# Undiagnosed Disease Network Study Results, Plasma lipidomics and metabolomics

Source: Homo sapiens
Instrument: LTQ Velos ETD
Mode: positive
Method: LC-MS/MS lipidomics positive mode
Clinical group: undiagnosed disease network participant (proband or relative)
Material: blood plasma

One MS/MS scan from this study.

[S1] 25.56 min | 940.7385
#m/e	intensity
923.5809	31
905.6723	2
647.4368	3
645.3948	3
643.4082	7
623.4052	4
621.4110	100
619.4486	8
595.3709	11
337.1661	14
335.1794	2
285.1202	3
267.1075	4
Best ion formula, uncertain: C61H98NO6+.
